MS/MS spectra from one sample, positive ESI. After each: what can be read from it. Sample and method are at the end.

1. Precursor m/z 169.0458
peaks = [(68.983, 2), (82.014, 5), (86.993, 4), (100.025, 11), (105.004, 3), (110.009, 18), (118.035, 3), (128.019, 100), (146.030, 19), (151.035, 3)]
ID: Reads as magnesium adduct ion (MgC5H9N2O3+). Confidence 0.93. It comes off at 35 s.

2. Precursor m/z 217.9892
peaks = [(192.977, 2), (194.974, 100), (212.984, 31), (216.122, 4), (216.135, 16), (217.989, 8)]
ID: Reads as inorganic or metal-containing ion. Confidence 0.80. It comes off at 37 s.

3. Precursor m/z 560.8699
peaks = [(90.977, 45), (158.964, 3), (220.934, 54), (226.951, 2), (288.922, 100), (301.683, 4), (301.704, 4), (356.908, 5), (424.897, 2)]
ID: Reads as inorganic or metal-containing ion. Confidence 0.80. It comes off at 40 s.

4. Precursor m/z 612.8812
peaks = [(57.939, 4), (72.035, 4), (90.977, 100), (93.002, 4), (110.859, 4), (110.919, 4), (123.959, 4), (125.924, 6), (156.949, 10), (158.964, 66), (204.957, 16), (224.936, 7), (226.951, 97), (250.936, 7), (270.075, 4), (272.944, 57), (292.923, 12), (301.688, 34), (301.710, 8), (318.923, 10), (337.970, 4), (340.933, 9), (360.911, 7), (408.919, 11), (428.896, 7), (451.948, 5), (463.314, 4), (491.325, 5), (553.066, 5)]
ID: Reads as inorganic or metal-containing ion. Confidence 0.80. It comes off at 40 s.

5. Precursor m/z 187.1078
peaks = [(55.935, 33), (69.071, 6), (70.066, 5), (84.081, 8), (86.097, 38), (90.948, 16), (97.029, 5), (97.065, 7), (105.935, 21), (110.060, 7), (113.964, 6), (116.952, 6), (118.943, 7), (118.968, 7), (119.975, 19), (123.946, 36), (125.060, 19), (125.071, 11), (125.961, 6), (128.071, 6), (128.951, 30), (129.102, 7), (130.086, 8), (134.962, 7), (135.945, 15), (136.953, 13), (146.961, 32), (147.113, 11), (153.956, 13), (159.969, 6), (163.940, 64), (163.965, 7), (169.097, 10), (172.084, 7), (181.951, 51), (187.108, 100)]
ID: Neutral losses: H2O to 169.097. Fragments with one fitting formula: 169.097 C8H13N2O2+, 147.113 C6H15N2O2+, 130.086 C6H12NO2+, 129.102 C6H13N2O+, 128.071 C6H10NO2+, 125.071 C6H9N2O+, 125.060 C7H9O2+, 110.060 C6H8NO+, 97.065 C6H9O+, 97.029 C5H5O2+, 86.097 C5H12N+, 84.081 C5H10N+. No confident formula. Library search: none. It comes off at 41 s.

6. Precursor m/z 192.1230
peaks = [(55.055, 2), (58.066, 3), (70.066, 4), (72.045, 10, "C3H6NO+"), (72.081, 42, "C4H10N+"), (74.061, 27, "C3H8NO+"), (83.050, 3), (84.045, 9, "C4H6NO+"), (84.081, 3), (85.029, 3), (85.065, 5, "C5H9O+"), (86.061, 9, "C4H8NO+"), (87.045, 7, "C4H7O2+"), (88.076, 13, "C4H10NO+"), (97.065, 6, "C6H9O+"), (98.061, 30, "C5H8NO+"), (99.045, 5, "C5H7O2+"), (100.076, 9, "C5H10NO+"), (101.084, 4), (102.055, 12, "C4H8NO2+"), (103.039, 4), (112.076, 8, "C6H10NO+"), (113.060, 31, "C6H9O2+"), (114.092, 7, "C6H12NO+"), (116.071, 5, "C5H10NO2+"), (118.087, 17, "C5H12NO2+"), (124.076, 2), (128.019, 9), (128.071, 4), (130.086, 3), (132.102, 6, "C6H14NO2+"), (142.086, 19, "C7H12NO2+"), (156.102, 3), (160.097, 100, "C7H14NO3+"), (174.113, 29, "C8H16NO3+"), (192.123, 61, "C8H18NO4+ (precursor)")]
ID: C8H18NO4+; most likely C8H17NO4 as [M+H]+. No structure assigned. Confidence 0.88. It comes off at 42 s.

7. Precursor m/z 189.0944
peaks = [(55.055, 2), (67.055, 2), (70.066, 4), (71.050, 10, "C4H7O+"), (72.081, 30), (81.070, 18, "C6H9+"), (83.050, 4, "C5H7O+"), (85.065, 14, "C5H9O+"), (97.065, 2), (99.045, 93, "C5H7O2+"), (109.065, 21, "C7H9O+"), (112.076, 4), (115.087, 11), (116.071, 2), (127.039, 2), (127.076, 100, "C7H11O2+"), (130.086, 2), (171.113, 4), (172.097, 6), (189.094, 91, "C9H17O2S+ (precursor)")]
ID: Ion formula probably C9H17O2S+. Confidence 0.75. It comes off at 44 s.

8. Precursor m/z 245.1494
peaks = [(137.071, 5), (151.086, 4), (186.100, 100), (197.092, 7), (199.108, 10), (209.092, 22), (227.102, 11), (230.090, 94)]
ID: Ion formula probably C11H21N2O4+. This ion alone may not settle the call. It comes off at 46 s.

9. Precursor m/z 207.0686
peaks = [(59.050, 5, "C3H7O+"), (74.061, 2), (87.008, 23, "C3H3O3+"), (87.045, 7, "C4H7O2+"), (97.065, 6, "C6H9O+"), (98.060, 7), (99.064, 8), (103.039, 2), (105.019, 3), (111.044, 3), (113.079, 2), (115.039, 3), (115.964, 2), (116.071, 3), (117.074, 3), (142.086, 3), (143.070, 3), (143.090, 9), (145.050, 100, "C6H9O4+"), (147.080, 2), (148.076, 3), (175.116, 12), (207.068, 13, "C8H15O4S+ (precursor)")]
ID: Ion formula probably C8H15O4S+. Confidence 0.80. It comes off at 46 s.

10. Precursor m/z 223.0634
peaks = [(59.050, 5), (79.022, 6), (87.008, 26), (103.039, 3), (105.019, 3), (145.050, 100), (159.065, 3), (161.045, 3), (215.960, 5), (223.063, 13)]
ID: Fragments with one fitting formula: 145.050 C6H9O4+, 87.008 C3H3O3+. No confident formula. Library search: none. It comes off at 46 s.

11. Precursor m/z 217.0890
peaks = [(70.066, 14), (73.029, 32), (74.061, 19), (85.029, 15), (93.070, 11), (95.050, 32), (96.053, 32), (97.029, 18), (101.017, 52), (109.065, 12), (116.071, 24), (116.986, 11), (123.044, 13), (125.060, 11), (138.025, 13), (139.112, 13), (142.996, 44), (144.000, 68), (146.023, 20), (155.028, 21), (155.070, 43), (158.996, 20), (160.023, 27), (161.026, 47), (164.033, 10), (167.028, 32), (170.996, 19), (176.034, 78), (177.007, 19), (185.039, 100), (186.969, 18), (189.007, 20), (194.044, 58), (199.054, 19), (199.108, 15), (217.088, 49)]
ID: Neutral losses: C4H8 to 161.026. Fragments with one fitting formula: 155.070 C8H11O3+, 139.112 C9H15O+, 125.060 C7H9O2+, 109.065 C7H9O+, 97.029 C5H5O2+, 95.050 C6H7O+, 93.070 C7H9+, 85.029 C4H5O2+. No confident formula. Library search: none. It comes off at 52 s.

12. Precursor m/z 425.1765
peaks = [(60.045, 10, "C2H6NO+"), (69.034, 7, "C4H5O+"), (70.066, 17, "C4H8N+"), (72.081, 13, "C4H10N+"), (74.061, 10, "C3H8NO+"), (81.034, 9, "C5H5O+"), (83.050, 9, "C5H7O+"), (84.045, 31, "C4H6NO+"), (84.081, 12, "C5H10N+"), (85.029, 14, "C4H5O2+"), (86.097, 13, "C5H12N+"), (88.040, 6, "C3H6NO2+"), (95.050, 5, "C6H7O+"), (96.045, 8, "C5H6NO+"), (97.029, 14, "C5H5O2+"), (98.061, 14, "C5H8NO+"), (99.044, 11, "C5H7O2+"), (110.060, 9, "C6H8NO+"), (111.044, 10, "C6H7O2+"), (119.114, 5), (126.055, 55, "C6H8NO2+"), (127.039, 8, "C6H7O3+"), (128.071, 8, "C6H10NO2+"), (129.055, 8, "C6H9O3+"), (136.076, 13, "C8H10NO+"), (138.055, 62, "C7H8NO2+"), (144.066, 20, "C6H10NO3+"), (168.066, 25, "C8H10NO3+"), (170.081, 7, "C8H12NO3+"), (186.076, 27, "C8H12NO4+"), (204.087, 100, "C8H14NO5+"), (212.230, 6), (231.084, 12), (301.701, 9), (336.027, 7), (374.130, 7)]
ID: [M+H]+ of C16H28N2O11; a weak lead is NAGOS-2, CC(=O)NC1C(O)OC(CO)C(OC2OC(CO)C(O)C(O)C2NC(C)=O)C1O or something close to it. Confidence 0.52. It comes off at 55 s.
Structure candidates for C16H28N2O11 [M+H]+, most likely first: NAGOS-2, CC(=O)NC1C(O)OC(CO)C(OC2OC(CO)C(O)C(O)C2NC(C)=O)C1O, p=35%; GlcpNAc-(1->3)-GalpNAc, CC(=O)NC1C(OC2C(O)C(CO)OC(O)C2NC(C)=O)OC(CO)C(O)C1O, p=20%; CC(=O)NC1C(O)OC(COC2OC(CO)C(O)C(O)C2NC(C)=O)C(O)C1O, p=5%; alpha-GalpNAc-(1->3)-GalfNAc, CC(=O)NC1C(OC2C(NC(C)=O)C(O)OC2C(O)CO)OC(CO)C(O)C1O, p=4%; other, p=36%

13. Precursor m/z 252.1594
peaks = [(72.081, 1, "C4H10N+"), (80.027, 1, "C5H4O+•"), (81.070, 1, "C6H9+"), (86.097, 1, "C5H12N+"), (88.040, 1, "C3H6NO2+"), (102.092, 2, "C5H12NO+"), (120.058, 3, "C8H8O+•"), (120.081, 1, "C8H10N+"), (123.117, 2, "C9H15+"), (136.062, 1), (136.076, 2, "C8H10NO+"), (146.060, 1), (147.063, 1), (162.077, 1), (164.070, 1, "C9H10NO2+"), (166.086, 1, "C9H12NO2+"), (178.086, 1, "C10H12NO2+"), (178.122, 1, "C11H16NO+"), (181.097, 1), (190.122, 1, "C12H16NO+"), (192.102, 3, "C11H14NO2+"), (192.138, 1, "C12H18NO+"), (194.117, 1, "C11H16NO2+"), (202.122, 1), (206.117, 1, "C12H16NO2+"), (208.133, 1, "C12H18NO2+"), (216.138, 1, "C14H18NO+"), (220.097, 1), (234.062, 1), (234.075, 1), (234.112, 5), (234.133, 1), (234.149, 4, "C14H20NO2+"), (234.185, 1), (235.107, 1), (252.159, 100, "C14H22NO3+ (precursor)")]
ID: Ion formula probably C14H22NO3+. Confidence 0.75. It comes off at 56 s.
Structure candidates for C14H21NO3 [M+H]+, most likely first: CC(C)NC1CCc2c(ccc(O)c2CO)C1O, p=10%; other, p=90%

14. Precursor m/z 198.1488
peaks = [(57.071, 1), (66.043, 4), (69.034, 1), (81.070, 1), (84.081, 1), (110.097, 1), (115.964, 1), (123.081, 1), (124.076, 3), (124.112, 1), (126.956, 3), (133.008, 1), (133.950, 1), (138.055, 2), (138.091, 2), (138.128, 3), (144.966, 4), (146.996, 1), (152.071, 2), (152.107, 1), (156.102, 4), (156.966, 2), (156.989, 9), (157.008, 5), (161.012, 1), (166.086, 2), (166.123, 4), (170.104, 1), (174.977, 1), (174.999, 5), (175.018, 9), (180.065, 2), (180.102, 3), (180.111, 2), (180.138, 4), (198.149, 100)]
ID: Ion formula probably C11H20NO2+. This spectrum alone may not be enough to confirm it. It comes off at 57 s.

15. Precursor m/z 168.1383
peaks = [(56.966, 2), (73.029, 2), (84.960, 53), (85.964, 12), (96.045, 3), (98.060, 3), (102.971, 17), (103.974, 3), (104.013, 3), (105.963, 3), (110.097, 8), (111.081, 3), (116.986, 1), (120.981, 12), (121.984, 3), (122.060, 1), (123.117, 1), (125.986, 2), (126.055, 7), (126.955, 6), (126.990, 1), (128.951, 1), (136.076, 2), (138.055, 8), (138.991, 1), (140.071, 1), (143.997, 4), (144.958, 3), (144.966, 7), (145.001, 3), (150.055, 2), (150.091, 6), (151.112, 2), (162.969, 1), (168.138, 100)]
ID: Ion formula probably C10H18NO+. This spectrum alone may not be enough to confirm it. It comes off at 57 s.

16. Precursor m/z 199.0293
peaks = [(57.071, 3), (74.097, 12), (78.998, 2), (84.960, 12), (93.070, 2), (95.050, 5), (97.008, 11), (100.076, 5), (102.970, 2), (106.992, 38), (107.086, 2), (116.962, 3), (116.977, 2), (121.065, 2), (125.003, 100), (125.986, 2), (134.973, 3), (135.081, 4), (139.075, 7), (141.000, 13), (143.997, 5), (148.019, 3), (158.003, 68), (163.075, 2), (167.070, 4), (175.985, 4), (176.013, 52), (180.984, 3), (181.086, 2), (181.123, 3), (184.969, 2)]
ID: Fragments with one fitting formula: 95.050 C6H7O+. No confident formula. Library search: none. It comes off at 65 s.

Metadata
Species named by the depositors: Synechococcus and Environmental
Acquired on: Q-Exactive HF
Preparation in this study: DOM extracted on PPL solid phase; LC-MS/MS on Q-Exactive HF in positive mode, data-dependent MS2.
Method: Q-Exactive HF, positive mode, MS2
Dataset: InterLab DOM Comparison Lab 8 - Raw and mzML files
MassIVE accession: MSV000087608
